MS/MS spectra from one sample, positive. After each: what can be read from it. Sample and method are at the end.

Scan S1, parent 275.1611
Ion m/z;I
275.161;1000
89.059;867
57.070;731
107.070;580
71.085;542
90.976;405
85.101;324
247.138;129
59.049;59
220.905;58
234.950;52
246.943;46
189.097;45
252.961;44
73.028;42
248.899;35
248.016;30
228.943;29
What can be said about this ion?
Fragments with one fitting formula: 107.070 C4H11O3+, 89.059 C4H9O2+, 85.101 C6H13+, 71.085 C5H11+, 59.049 C3H7O+, 57.070 C4H9+. Retention 408 s.

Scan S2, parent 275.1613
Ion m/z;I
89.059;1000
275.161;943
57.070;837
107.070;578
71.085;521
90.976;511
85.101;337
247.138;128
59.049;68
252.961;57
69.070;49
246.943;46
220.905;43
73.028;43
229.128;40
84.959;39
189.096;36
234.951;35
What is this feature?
Fragments with one fitting formula: 107.070 C4H11O3+, 89.059 C4H9O2+, 85.101 C6H13+, 71.085 C5H11+, 59.049 C3H7O+, 57.070 C4H9+. Retention 407 s.

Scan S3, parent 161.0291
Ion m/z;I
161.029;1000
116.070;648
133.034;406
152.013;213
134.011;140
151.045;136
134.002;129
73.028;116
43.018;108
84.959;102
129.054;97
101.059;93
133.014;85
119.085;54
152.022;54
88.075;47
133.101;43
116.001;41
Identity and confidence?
Losses from the precursor: CO to 133.034. Retention 406 s.

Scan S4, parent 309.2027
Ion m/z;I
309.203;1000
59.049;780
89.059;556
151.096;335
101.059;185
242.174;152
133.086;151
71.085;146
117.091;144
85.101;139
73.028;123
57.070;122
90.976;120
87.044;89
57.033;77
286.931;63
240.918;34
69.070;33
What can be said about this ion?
Tentative composition C16H30NaO4+. This spectrum alone may not be enough to confirm it. Retention 404 s.
Peak assignments: 309.203 precursor; 151.096 C6H15O4+; 117.091 C6H13O2+; 101.059 C5H9O2+; 87.044 C4H7O2+; 85.101 C6H13+; 73.028 C3H5O2+; 71.085 C5H11+; 69.070 C5H9+; 59.049 C3H7O+; 57.070 C4H9+; 57.033 C3H5O+

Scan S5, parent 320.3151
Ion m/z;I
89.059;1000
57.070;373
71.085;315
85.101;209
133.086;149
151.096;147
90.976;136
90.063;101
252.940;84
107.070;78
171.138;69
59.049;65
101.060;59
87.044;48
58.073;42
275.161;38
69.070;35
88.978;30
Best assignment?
Tentative composition C18H42NO3+. Retention 405 s.
Chance of each structure for C18H38O3 [M+NH4]+: 2-(2-tetradecoxyethoxy)ethanol, CCCCCCCCCCCCCCOCCOCCO: 0.23; other: 0.77
Peak assignments: 171.138 C10H19O2+; 107.070 C4H11O3+; 101.060 C5H9O2+; 87.044 C4H7O2+; 85.101 C6H13+; 71.085 C5H11+; 59.049 C3H7O+; 57.070 C4H9+

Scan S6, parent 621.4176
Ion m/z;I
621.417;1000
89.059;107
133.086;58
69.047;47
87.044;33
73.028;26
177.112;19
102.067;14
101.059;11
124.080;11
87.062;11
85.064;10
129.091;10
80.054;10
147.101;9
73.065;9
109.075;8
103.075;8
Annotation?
Tentative composition C30H62NaO11+. This ion alone may not settle the call. Retention 407 s.
Peak assignments: 621.417 precursor; 177.112 C8H17O4+; 147.101 C7H15O3+; 129.091 C7H13O2+; 103.075 C5H11O2+; 101.059 C5H9O2+; 89.059 C4H9O2+; 87.044 C4H7O2+; 85.064 C5H9O+; 73.065 C4H9O+; 73.028 C3H5O2+

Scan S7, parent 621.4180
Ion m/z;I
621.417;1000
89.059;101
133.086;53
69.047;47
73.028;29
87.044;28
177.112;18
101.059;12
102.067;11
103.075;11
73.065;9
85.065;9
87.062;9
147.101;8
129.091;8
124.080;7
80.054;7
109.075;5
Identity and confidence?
C30H62NaO11+; most likely C30H62O11 as [M+Na]+. No structure assigned. This ion alone may not settle the call. Retention 405 s.
Peak assignments: 621.417 precursor; 177.112 C8H17O4+; 147.101 C7H15O3+; 129.091 C7H13O2+; 103.075 C5H11O2+; 101.059 C5H9O2+; 89.059 C4H9O2+; 87.044 C4H7O2+; 85.065 C5H9O+; 73.065 C4H9O+; 73.028 C3H5O2+

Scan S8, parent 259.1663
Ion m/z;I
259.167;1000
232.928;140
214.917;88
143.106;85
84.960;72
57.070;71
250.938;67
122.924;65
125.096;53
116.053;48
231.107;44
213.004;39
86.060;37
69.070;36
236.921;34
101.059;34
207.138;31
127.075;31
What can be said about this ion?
Tentative composition C15H24NaO2+. This ion alone may not settle the call. Retention 409 s.

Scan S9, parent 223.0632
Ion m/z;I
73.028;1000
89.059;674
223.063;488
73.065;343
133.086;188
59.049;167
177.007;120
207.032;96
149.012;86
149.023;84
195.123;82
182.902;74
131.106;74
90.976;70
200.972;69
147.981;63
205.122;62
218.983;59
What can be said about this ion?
Fragments with one fitting formula: 131.106 C7H15O2+, 89.059 C4H9O2+, 73.065 C4H9O+, 73.028 C3H5O2+, 59.049 C3H7O+. Retention 405 s.

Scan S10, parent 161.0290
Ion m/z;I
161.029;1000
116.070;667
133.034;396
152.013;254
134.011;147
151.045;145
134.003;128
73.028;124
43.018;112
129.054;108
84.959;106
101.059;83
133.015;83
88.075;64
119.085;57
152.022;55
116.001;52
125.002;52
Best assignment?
Losses from the precursor: CO to 133.034. Retention 406 s.

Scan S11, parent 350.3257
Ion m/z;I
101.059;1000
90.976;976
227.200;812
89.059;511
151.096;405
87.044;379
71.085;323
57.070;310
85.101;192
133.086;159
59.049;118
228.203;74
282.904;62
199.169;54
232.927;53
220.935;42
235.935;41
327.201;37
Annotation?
C19H44NO4+; most likely C19H40O4 as [M+NH4]+. No structure assigned. Class: Organooxygen compounds. Retention 405 s.
Chance of each structure for C19H40O4 [M+NH4]+: 2-[2-(2-tridecoxyethoxy)ethoxy]ethanol, CCCCCCCCCCCCCOCCOCCOCCO: 0.45; 2-[2-[2-(11-methyldodecoxy)ethoxy]ethoxy]ethanol, CC(C)CCCCCCCCCCOCCOCCOCCO: 0.05; other: 0.50
Peak assignments: 151.096 C6H15O4+; 101.059 C5H9O2+; 87.044 C4H7O2+; 85.101 C6H13+; 71.085 C5H11+; 59.049 C3H7O+; 57.070 C4H9+

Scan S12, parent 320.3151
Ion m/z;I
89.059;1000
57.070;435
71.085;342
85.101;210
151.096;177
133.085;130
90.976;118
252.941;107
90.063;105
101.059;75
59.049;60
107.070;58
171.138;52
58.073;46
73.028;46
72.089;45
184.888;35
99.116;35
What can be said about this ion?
Tentative composition C18H42NO3+. Retention 405 s.
Chance of each structure for C18H38O3 [M+NH4]+: 2-(2-tetradecoxyethoxy)ethanol, CCCCCCCCCCCCCCOCCOCCO: 0.23; other: 0.77
Peak assignments: 171.138 C10H19O2+; 107.070 C4H11O3+; 101.059 C5H9O2+; 85.101 C6H13+; 73.028 C3H5O2+; 71.085 C5H11+; 59.049 C3H7O+; 57.070 C4H9+

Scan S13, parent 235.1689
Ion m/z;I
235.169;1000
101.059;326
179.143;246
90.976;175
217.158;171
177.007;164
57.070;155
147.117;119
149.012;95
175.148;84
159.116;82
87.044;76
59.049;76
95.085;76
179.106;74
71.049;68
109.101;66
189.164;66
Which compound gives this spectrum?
C15H23O2+; most likely C15H22O2 as [M+H]+. No structure assigned. Retention 409 s.
Peak assignments: 235.169 precursor; 217.158 C15H21O+ loss of H2O; 189.164 C14H21+ loss of CH2O2; 179.143 C12H19O+ loss of C3H4O; 179.106 C11H15O2+ loss of C4H8; 175.148 C13H19+ loss of C2H4O2; 159.116 C12H15+ loss of C3H8O2; 147.117 C11H15+ loss of C4H8O2; 109.101 C8H13+; 101.059 C5H9O2+; 95.085 C7H11+; 87.044 C4H7O2+; 71.049 C4H7O+; 59.049 C3H7O+; 57.070 C4H9+

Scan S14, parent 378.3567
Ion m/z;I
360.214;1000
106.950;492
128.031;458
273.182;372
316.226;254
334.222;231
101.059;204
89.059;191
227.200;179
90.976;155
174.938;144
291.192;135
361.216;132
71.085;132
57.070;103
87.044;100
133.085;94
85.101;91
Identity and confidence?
Tentative composition C21H48NO4+. This scan alone may not settle the call. Retention 404 s.

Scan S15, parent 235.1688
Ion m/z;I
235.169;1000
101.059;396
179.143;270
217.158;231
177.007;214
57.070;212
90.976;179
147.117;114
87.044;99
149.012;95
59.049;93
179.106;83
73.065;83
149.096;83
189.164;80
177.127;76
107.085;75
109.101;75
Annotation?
C15H23O2+; most likely C15H22O2 as [M+H]+. No structure assigned. Retention 410 s.
Peak assignments: 235.169 precursor; 217.158 C15H21O+ loss of H2O; 189.164 C14H21+ loss of CH2O2; 179.143 C12H19O+ loss of C3H4O; 179.106 C11H15O2+ loss of C4H8; 177.127 C12H17O+ loss of C3H6O; 149.096 C10H13O+ loss of C5H10O; 147.117 C11H15+ loss of C4H8O2; 109.101 C8H13+; 107.085 C8H11+; 101.059 C5H9O2+; 87.044 C4H7O2+; 73.065 C4H9O+; 59.049 C3H7O+; 57.070 C4H9+

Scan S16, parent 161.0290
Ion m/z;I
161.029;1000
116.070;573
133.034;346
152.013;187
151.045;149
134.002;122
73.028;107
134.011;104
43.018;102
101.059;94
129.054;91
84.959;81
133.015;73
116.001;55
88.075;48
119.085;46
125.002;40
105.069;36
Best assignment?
Losses from the precursor: CO to 133.034. Retention 408 s.

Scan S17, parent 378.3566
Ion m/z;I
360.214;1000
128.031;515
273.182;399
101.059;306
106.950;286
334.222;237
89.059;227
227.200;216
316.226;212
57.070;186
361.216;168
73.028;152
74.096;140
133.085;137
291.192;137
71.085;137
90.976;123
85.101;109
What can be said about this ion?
Tentative composition C21H48NO4+. This scan alone may not settle the call. Retention 409 s.

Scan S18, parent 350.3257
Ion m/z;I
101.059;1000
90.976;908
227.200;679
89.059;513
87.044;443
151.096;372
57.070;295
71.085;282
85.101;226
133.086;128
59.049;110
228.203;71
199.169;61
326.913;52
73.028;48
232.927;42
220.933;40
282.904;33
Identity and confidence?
C19H44NO4+; most likely C19H40O4 as [M+NH4]+. No structure assigned. Class: Organooxygen compounds. Retention 406 s.
Chance of each structure for C19H40O4 [M+NH4]+: 2-[2-(2-tridecoxyethoxy)ethoxy]ethanol, CCCCCCCCCCCCCOCCOCCOCCO: 0.45; 2-[2-[2-(11-methyldodecoxy)ethoxy]ethoxy]ethanol, CC(C)CCCCCCCCCCOCCOCCOCCO: 0.05; other: 0.50
Peak assignments: 151.096 C6H15O4+; 101.059 C5H9O2+; 87.044 C4H7O2+; 85.101 C6H13+; 73.028 C3H5O2+; 71.085 C5H11+; 59.049 C3H7O+; 57.070 C4H9+

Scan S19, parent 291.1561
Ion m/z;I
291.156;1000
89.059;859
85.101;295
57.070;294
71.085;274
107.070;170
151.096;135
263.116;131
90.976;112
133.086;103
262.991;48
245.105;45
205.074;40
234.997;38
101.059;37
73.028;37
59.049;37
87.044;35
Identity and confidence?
Fragments with one fitting formula: 151.096 C6H15O4+, 107.070 C4H11O3+, 89.059 C4H9O2+, 85.101 C6H13+, 71.085 C5H11+, 57.070 C4H9+. Retention 407 s.

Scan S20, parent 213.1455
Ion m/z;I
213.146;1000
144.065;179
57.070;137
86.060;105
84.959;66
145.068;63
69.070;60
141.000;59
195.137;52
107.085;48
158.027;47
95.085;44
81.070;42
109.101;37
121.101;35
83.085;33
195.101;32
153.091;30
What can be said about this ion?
Tentative composition C10H22NaO3+. Retention 406 s.

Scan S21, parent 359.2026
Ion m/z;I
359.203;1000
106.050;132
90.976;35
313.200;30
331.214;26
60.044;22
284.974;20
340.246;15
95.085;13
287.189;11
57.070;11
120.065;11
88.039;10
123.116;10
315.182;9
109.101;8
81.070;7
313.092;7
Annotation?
Tentative composition C16H32NaO7+. This ion alone may not settle the call. Retention 408 s.

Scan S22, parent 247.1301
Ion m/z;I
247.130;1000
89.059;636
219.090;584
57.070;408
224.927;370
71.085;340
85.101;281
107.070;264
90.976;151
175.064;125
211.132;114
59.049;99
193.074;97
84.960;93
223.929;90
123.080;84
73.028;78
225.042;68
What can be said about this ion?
Fragments with one fitting formula: 123.080 C8H11O+, 107.070 C4H11O3+, 89.059 C4H9O2+, 85.101 C6H13+, 73.028 C3H5O2+, 71.085 C5H11+, 59.049 C3H7O+, 57.070 C4H9+. Retention 407 s.

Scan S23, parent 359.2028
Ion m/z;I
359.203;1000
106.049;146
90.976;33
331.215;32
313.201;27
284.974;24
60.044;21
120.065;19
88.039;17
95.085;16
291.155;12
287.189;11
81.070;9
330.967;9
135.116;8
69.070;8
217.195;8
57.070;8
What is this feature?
Tentative composition C16H32NaO7+. This ion alone may not settle the call. Retention 409 s.

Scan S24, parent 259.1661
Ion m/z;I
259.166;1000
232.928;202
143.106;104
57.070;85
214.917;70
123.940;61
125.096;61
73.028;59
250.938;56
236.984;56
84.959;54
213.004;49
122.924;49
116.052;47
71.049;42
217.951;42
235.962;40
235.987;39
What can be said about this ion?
Ion formula C15H24NaO2+; adduct and structure open. This ion alone may not settle the call. Retention 409 s.

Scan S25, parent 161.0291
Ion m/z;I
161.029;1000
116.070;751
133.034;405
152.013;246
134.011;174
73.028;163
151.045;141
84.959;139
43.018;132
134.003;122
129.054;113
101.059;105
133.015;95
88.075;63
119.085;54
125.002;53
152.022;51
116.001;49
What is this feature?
Losses from the precursor: CO to 133.034. Retention 405 s.

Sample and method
Organism or sample type: Archangium primigenium
Instrument: Orbitrap Fusion
This injection: method: Orbitrap Fusion
Project: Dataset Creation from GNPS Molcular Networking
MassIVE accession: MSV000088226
